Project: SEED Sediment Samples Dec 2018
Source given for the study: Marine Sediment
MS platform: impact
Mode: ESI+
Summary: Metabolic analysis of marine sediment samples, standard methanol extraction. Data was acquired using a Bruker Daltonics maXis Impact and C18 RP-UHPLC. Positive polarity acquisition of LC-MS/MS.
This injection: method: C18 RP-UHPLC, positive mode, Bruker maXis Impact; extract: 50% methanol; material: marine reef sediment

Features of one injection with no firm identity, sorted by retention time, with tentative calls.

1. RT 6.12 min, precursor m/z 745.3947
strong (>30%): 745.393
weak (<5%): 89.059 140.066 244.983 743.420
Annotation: Ion C43H54N4NaO6+, likely [M+Na]+ of C43H54N4O6; structure open. Another ion of the same compound would help confirm this.

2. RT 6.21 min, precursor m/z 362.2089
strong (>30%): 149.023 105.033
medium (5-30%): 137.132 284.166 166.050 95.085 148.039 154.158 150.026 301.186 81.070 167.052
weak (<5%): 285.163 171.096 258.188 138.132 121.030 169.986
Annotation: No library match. No confident formula. Low-mass fragments fit 154.158 C10H20N+, 137.132 C10H17+, 95.085 C7H11+, 81.070 C6H9+.

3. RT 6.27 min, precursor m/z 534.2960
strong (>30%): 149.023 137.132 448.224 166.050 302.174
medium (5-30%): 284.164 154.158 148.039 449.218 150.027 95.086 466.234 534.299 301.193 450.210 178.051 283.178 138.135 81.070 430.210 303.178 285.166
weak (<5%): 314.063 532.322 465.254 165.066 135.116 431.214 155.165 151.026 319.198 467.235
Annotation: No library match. No confident formula. Low-mass fragments fit 137.132 C10H17+, 95.086 C7H11+, 81.070 C6H9+.

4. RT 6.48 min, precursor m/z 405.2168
strong (>30%): 105.033 [C7H5O+]
medium (5-30%): 137.131 [C10H17+] 106.037 405.215 [C25H29N2O3+ precursor]
weak (<5%): 135.062 258.184 [C17H24NO+] 122.062 95.085 148.041
Annotation: Ion C25H29N2O3+, likely [M+H]+ of C25H28N2O3; structure open.

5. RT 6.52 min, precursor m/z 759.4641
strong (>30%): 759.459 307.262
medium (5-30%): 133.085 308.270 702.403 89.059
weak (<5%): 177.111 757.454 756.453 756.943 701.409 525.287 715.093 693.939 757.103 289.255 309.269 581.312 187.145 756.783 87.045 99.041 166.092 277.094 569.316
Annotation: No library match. Formula candidates: C38H67N2O13+ (55% of fragment height). Low-mass fragments fit 133.085 C6H13O3+, 89.059 C4H9O2+. Commonly read as 133.085 (polyethylene glycol unit), 89.059 (polyethylene glycol unit), though other structures fit.

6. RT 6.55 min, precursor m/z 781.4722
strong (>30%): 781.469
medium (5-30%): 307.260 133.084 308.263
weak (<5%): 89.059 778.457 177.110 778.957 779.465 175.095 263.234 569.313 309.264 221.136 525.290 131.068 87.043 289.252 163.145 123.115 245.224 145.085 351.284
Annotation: Best ion formula, uncertain: C42H69O13+. A better scan would help confirm this.

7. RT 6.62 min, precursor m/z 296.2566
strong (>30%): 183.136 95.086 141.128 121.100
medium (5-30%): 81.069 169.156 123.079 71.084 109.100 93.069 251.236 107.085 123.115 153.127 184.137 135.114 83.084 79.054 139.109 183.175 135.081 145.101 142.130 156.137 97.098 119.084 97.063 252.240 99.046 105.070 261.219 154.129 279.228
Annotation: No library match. No confident formula. Low-mass fragments fit 153.127 C10H17O+, 109.100 C8H13+, 107.085 C8H11+, 95.086 C7H11+, 79.054 C6H7+.

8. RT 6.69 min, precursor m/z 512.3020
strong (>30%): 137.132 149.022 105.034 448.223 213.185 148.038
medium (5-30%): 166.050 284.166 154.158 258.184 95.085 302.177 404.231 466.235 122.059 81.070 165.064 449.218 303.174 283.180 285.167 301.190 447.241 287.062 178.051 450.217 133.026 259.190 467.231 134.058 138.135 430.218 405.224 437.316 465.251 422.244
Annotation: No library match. No confident formula. Low-mass fragments fit 154.158 C10H20N+, 137.132 C10H17+, 122.059 C7H8NO+, 95.085 C7H11+, 81.070 C6H9+.

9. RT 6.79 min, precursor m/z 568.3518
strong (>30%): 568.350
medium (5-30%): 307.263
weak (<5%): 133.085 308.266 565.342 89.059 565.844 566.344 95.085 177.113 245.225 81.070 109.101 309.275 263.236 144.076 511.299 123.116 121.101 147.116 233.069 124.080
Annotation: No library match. No confident formula. Low-mass fragments fit 133.085 C6H13O3+, 109.101 C8H13+, 95.085 C7H11+, 89.059 C4H9O2+. Commonly read as 133.085 (polyethylene glycol unit), though other structures fit.

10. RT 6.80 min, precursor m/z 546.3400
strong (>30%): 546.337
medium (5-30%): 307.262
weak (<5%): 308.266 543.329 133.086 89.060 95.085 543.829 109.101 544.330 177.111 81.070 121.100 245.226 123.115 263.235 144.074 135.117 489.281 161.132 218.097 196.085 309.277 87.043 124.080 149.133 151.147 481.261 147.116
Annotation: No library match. No confident formula. Low-mass fragments fit 133.086 C6H13O3+, 109.101 C8H13+, 95.085 C7H11+, 89.060 C4H9O2+, 81.070 C6H9+. Commonly read as 133.086 (polyethylene glycol unit), 89.060 (polyethylene glycol unit), though other structures fit.

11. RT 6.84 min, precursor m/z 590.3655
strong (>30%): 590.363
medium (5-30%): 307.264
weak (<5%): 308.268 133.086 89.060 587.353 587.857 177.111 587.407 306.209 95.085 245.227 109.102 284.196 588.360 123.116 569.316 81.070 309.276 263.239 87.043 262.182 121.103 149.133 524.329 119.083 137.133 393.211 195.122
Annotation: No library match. No confident formula. Low-mass fragments fit 123.116 C9H15+, 95.085 C7H11+.

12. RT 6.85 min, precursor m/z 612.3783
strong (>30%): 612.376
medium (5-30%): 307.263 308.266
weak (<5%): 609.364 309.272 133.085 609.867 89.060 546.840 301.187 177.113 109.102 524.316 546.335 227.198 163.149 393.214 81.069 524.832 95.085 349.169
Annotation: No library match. No confident formula. Low-mass fragments fit 133.085 C6H13O3+, 95.085 C7H11+, 89.060 C4H9O2+. Commonly read as 133.085 (polyethylene glycol unit), though other structures fit.

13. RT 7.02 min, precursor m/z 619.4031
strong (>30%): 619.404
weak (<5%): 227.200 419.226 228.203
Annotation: Best ion formula, uncertain: C30H60NaO11+. A better scan would help confirm this.

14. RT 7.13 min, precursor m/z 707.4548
strong (>30%): 707.455 [C34H68NaO13+ precursor]
weak (<5%): 705.414 133.086 [C6H13O3+] 323.257 [C20H35O3+] 227.199 [C14H27O2+] 89.060 [C4H9O2+] 644.001 324.262
Annotation: Best ion formula, uncertain: C34H68NaO13+. A better scan would help confirm this.

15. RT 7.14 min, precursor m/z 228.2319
strong (>30%): 228.231 [C14H30NO+ precursor]
medium (5-30%): 88.075 [C4H10NO+] 102.091 [C5H12NO+]
weak (<5%): 130.122 [C7H16NO+ loss of C7H14] 103.094 172.168 [C10H22NO+ loss of C4H8] 116.106 [C6H14NO+] 95.087 74.059 [C3H8NO+] 70.981 107.086 [C8H11+] 81.069 91.051 144.135 109.103 128.108 149.082 83.048 [C5H7O+]
Annotation: Likely Tetradecanamide, CCCCCCCCCCCCCC(N)=O or a close isomer (C14H29NO, [M+H]+). A better scan would help confirm this.
Candidates for C14H29NO [M+H]+, with the chance of each: 76% Tetradecanamide, CCCCCCCCCCCCCC(N)=O; 24% something else

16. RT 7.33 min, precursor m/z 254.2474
strong (>30%): 83.086 [C6H11+] 97.101 [C7H13+] 135.116 [C10H15+] 107.085 [C8H11+] 93.070 [C7H9+] 100.075 [C5H10NO+] 121.101 [C9H13+] 97.064 [C6H9O+] 95.085 [C7H11+] 212.237 [C14H30N+ loss of C2H2O] 69.070 [C5H9+] 81.070 [C6H9+] 111.080 [C7H11O+] 109.101 [C8H13+] 254.248 [C16H32NO+ precursor] 149.132 114.091 [C6H12NO+] 219.210 [C16H27+ loss of H2O + NH3] 86.060 [C4H8NO+]
medium (5-30%): 125.096 [C8H13O+] 79.054 [C6H7+] 237.220 [C16H29O+ loss of NH3] 163.147 111.116 [C8H15+] 71.085 [C5H11+] 139.110 [C9H15O+] 91.054 [C7H7+] 128.106 [C7H14NO+] 67.054 [C5H7+] 83.048 [C5H7O+] 153.126 [C10H17O+] 142.122 [C8H16NO+] 177.163 [C13H21+ loss of C3H11NO] 123.116 [C9H15+] 100.111 [C6H14N+] 167.141
Annotation: Ion C16H32NO+, likely [M+H]+ of C16H31NO; structure open.
